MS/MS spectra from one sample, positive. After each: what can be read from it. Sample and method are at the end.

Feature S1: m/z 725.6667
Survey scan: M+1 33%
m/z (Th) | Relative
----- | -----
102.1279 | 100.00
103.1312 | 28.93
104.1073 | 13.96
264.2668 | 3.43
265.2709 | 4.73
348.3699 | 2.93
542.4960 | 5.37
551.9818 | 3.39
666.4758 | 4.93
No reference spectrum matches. Formula: undetermined. Low-mass fragments fit 104.1073 C5H14NO+, 102.1279 C6H16N+. Retention 13.4 min. CE 25.

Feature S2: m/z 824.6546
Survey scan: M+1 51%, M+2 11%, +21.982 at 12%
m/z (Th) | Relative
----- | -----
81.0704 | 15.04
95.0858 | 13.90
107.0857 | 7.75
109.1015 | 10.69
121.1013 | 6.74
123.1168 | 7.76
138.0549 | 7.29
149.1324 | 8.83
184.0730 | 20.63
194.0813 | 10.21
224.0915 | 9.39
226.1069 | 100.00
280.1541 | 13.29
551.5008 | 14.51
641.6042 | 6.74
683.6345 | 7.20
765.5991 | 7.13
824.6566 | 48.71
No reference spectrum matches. Formula: undetermined. Low-mass fragments fit 149.1324 C11H17+, 123.1168 C9H15+, 121.1013 C9H13+, 109.1015 C8H13+, 107.0857 C8H11+, 95.0858 C7H11+, 81.0704 C6H9+. Retention 13.5 min. CE 25.

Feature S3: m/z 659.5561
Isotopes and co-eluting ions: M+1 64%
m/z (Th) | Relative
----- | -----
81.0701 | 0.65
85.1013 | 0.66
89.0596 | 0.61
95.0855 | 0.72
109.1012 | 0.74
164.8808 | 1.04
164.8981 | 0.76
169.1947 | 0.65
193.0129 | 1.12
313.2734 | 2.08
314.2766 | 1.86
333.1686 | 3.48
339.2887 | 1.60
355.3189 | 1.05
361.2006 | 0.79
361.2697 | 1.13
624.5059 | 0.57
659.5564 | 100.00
Ion formula C40H76NaO5+; adduct and structure open. This ion alone may not settle the call. Retention 13.6 min. CE 25.

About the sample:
Sample origin: Mus musculus
Acquired on: Thermo Q Exactive Plus Orbitrap
Time: 3 h NAC
Genotype: wild type
Method: positive mode, reversed phase C18
Material: liver
Treatment: 24 h fasting then N-acetylcysteine
Sample: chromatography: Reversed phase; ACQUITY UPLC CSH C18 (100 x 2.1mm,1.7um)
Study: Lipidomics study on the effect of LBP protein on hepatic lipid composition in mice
